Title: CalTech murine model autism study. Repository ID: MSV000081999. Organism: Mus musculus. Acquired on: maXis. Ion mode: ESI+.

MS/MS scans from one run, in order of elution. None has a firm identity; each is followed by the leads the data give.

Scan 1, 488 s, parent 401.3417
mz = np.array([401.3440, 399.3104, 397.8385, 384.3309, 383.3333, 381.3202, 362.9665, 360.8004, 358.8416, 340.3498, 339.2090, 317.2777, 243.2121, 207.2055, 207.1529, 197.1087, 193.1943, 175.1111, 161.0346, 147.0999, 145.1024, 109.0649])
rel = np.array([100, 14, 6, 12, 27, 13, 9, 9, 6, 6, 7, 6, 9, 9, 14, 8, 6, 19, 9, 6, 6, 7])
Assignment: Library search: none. No formula scored well. Small ions: 109.0649 C7H9O+.

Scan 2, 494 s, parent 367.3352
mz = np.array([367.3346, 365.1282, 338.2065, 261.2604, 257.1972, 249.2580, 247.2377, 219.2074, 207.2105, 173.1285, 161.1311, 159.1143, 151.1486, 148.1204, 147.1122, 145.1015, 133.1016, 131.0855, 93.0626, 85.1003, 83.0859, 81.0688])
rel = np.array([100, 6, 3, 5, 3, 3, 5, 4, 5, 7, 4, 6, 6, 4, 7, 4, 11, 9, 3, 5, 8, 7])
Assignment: Ion formula probably C27H43+.

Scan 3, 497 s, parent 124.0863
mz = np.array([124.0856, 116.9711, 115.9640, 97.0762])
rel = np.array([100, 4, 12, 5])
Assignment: Ion formula C6H10N3+; adduct and structure open. A better scan would help confirm this.

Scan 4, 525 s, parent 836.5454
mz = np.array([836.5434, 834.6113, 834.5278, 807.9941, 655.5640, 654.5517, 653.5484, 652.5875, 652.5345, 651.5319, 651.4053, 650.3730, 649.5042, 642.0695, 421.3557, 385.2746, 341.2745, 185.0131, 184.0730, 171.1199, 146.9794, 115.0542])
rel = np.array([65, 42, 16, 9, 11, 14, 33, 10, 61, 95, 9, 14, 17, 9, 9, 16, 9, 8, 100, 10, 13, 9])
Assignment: Probably PS 40:6, C46H78NO10P, as [M+H]+. A better scan would help confirm this. Estimated probability 0.77.
Peaks:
- m/z 115.0542 C9H7+
- m/z 146.9794 C3HNO6+•
- m/z 184.0730 C5H15NO4P+
- m/z 653.5484 C43H73O4+
- m/z 655.5640 C43H75O4+
- m/z 836.5434 C46H79NO10P+ precursor

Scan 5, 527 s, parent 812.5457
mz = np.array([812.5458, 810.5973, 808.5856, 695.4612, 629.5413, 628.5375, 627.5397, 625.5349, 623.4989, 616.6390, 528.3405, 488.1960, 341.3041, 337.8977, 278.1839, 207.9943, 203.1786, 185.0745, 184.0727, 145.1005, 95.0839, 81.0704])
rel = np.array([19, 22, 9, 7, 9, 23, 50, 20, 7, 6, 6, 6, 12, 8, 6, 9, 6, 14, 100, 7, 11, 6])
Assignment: Tentatively the lipid PS 38:4 (C44H78NO10P, [M+H]+). Estimated probability 0.58.
Peaks:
- m/z 81.0704 C6H9+
- m/z 145.1005 C11H13+
- m/z 184.0727 C5H15NO4P+
- m/z 203.1786 C15H23+
- m/z 341.3041 C21H41O3+
- m/z 528.3405 C28H51NO6P+
- m/z 625.5349 C38H73O6+
- m/z 628.5375 C37H75NO4P+
- m/z 695.4612 C39H68O8P+
- m/z 812.5458 C44H79NO10P+ precursor

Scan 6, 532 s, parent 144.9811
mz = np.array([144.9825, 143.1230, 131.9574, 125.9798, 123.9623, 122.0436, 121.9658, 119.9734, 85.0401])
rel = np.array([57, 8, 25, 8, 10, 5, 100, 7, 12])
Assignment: Likely inorganic or metal-containing ion. Estimated probability 0.80.

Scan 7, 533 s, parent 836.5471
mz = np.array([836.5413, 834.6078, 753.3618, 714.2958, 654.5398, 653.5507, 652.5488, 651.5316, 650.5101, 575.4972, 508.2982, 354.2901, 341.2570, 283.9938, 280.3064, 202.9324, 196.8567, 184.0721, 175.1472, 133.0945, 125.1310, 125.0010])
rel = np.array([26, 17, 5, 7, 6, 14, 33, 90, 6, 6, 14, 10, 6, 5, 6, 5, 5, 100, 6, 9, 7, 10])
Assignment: Likely formula C46H78NO10P ([M+H]+, ion C46H79NO10P+). Class: Glycerophospholipids. A better scan would help confirm this. Estimated probability 0.91.
Peaks:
- m/z 125.1310 C9H17+
- m/z 175.1472 C13H19+
- m/z 184.0721 C5H15NO4P+
- m/z 283.9938 C10H7NO7P+
- m/z 508.2982 C24H47NO8P+
- m/z 652.5488 C39H74NO6+
- m/z 836.5413 C46H79NO10P+ precursor

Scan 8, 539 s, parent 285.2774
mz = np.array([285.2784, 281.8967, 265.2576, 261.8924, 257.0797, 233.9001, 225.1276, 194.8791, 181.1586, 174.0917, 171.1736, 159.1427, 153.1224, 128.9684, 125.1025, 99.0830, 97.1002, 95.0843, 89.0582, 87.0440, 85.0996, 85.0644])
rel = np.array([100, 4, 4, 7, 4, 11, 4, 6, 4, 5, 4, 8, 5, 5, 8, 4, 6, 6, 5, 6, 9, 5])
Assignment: Ion formula probably C18H37O2+.

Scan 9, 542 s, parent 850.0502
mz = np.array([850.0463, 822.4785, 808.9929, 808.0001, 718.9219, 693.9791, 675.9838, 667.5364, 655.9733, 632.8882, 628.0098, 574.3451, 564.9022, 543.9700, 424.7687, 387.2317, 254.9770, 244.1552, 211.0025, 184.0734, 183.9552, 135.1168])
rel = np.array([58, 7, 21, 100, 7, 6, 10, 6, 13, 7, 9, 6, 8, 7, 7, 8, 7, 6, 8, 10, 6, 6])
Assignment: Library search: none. No formula scored well. Precursor loses C3H6 to 808.0001. Small ions: 135.1168 C10H15+.

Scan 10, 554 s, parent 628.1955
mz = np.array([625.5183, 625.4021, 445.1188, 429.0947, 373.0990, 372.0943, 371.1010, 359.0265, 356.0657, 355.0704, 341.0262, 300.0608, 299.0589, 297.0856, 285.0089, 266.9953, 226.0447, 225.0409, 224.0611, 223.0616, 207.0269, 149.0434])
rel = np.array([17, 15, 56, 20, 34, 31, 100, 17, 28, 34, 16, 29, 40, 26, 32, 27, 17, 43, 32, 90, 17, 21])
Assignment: Likely siloxane background ion. A better scan would help confirm this. Estimated probability 0.93.

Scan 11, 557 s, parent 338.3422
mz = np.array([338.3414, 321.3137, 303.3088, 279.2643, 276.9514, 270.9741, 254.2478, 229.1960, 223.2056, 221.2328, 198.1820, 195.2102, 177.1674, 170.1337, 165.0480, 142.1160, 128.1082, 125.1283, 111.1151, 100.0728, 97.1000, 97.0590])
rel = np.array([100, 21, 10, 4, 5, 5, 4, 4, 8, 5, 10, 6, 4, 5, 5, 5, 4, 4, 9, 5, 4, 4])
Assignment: Ion formula probably C22H44NO+.

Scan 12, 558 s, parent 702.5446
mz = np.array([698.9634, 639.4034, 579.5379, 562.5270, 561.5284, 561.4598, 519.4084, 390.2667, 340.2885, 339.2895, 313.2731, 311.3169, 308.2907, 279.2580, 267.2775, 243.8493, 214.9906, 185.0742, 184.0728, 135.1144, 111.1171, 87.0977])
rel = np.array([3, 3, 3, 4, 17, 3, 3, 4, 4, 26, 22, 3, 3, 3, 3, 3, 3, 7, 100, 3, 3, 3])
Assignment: Ion formula C39H77NO7P+; adduct and structure open. Class: Glycerophospholipids. A better scan would help confirm this. Estimated probability 0.92.
Peaks:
- m/z 184.0728 C5H15NO4P+
- m/z 313.2731 C19H37O3+
- m/z 339.2895 C21H39O3+
- m/z 562.5270 C33H73NO3P+

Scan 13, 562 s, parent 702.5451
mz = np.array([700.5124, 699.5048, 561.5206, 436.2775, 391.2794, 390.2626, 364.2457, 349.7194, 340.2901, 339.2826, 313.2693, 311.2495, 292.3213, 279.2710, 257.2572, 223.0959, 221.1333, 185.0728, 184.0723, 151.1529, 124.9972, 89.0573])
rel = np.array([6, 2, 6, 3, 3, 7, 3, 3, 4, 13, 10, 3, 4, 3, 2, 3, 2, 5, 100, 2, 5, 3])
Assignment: Ion formula C39H77NO7P+; adduct and structure open. A better scan would help confirm this. Estimated probability 0.90.
Peaks:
- m/z 184.0723 C5H15NO4P+
- m/z 561.5206 C37H69O3+

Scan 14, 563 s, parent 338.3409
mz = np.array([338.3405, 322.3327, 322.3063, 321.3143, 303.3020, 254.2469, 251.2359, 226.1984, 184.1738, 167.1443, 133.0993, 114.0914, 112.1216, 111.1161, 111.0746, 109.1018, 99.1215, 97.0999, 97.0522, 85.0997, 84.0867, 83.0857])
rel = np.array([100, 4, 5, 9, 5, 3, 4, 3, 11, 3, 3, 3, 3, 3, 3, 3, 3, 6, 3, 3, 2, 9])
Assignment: Ion formula C22H44NO+; adduct and structure open.

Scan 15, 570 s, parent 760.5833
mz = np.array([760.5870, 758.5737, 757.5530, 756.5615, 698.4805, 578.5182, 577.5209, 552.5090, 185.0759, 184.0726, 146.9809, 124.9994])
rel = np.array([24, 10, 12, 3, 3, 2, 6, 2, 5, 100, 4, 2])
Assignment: Tentatively the lipid PC 34:1 (C42H82NO8P, [M+H]+). A better scan would help confirm this. Estimated probability 0.69.
Peaks:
- m/z 184.0726 C5H15NO4P+
- m/z 760.5870 C42H83NO8P+ precursor

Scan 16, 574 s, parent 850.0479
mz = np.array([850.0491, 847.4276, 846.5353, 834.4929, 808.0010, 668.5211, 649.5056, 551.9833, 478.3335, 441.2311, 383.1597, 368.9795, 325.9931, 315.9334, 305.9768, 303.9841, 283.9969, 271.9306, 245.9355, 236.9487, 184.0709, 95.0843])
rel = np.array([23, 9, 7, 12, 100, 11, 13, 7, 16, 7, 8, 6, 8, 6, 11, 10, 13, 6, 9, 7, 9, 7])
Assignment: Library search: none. No formula scored well. Precursor loses C3H6 to 808.0010. Small ions: 95.0843 C7H11+.

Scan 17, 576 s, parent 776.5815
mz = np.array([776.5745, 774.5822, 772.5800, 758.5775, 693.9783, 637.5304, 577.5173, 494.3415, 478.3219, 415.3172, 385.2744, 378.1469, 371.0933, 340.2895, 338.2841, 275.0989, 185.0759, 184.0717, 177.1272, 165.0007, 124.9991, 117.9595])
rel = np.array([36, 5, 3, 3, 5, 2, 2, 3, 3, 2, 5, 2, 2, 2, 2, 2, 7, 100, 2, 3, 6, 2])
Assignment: Tentatively the lipid PC 34:1;O (C42H82NO9P, [M+H]+). A better scan would help confirm this. Estimated probability 0.66.
Peaks:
- m/z 124.9991 C2H6O4P+
- m/z 184.0717 C5H15NO4P+
- m/z 776.5745 C42H83NO9P+ precursor

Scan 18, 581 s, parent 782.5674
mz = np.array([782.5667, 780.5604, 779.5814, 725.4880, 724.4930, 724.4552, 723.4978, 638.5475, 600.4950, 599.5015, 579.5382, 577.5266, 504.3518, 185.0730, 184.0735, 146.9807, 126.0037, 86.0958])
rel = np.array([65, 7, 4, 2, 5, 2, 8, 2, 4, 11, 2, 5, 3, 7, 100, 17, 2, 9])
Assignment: Likely formula C44H80NO8P ([M+H]+, ion C44H81NO8P+). Class: Glycerophospholipids. Estimated probability 0.83.
Peaks:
- m/z 86.0958 C5H12N+
- m/z 184.0735 C5H15NO4P+
- m/z 577.5266 C34H74O4P+
- m/z 599.5015 C39H67O4+
- m/z 600.4950 C38H66NO4+

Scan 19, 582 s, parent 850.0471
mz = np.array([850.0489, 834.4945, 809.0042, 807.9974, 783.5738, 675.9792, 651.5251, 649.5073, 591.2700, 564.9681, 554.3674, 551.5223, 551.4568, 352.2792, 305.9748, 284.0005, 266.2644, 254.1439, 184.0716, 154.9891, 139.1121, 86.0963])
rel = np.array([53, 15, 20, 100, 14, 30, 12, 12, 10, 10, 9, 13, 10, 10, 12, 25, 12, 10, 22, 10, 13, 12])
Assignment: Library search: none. No formula scored well. Precursor loses C3H6 to 807.9974. Small ions: 139.1121 C9H15O+, 86.0963 C5H12N+.

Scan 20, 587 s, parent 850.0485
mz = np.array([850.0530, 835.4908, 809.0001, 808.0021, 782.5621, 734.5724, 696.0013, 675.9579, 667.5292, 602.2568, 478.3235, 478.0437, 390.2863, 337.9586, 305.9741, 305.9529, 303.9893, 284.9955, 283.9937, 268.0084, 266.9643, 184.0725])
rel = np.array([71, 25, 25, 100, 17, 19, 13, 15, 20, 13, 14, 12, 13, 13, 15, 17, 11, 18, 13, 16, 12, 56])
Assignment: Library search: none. No formula scored well. Precursor loses C3H6 to 808.0021.

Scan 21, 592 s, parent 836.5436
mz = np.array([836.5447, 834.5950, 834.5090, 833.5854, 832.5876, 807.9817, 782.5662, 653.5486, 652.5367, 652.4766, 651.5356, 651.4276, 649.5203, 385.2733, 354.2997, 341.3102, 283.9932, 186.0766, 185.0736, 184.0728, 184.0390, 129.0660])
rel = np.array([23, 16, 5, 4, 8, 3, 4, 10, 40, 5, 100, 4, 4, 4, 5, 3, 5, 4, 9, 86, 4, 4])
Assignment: Ion formula C46H79NO10P+; adduct and structure open.

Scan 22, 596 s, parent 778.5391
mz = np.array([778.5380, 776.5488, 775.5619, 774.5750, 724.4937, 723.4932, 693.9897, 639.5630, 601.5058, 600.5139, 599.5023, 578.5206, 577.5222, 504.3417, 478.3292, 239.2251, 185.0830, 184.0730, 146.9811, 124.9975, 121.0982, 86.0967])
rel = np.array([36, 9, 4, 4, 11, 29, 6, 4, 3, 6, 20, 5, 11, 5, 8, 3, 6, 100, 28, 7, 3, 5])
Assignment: Likely formula C44H76NO8P ([M+H]+, ion C44H77NO8P+). Class: Glycerophospholipids. Estimated probability 0.88.
Peaks:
- m/z 86.0967 C5H12N+
- m/z 184.0730 C5H15NO4P+
- m/z 478.3292 C24H49NO6P+
- m/z 504.3417 C26H51NO6P+
- m/z 577.5222 C40H67NO+•
- m/z 599.5023 C39H67O4+
- m/z 723.4932 C41H72O8P+ loss of C3H5N
- m/z 778.5380 C44H77NO8P+ precursor
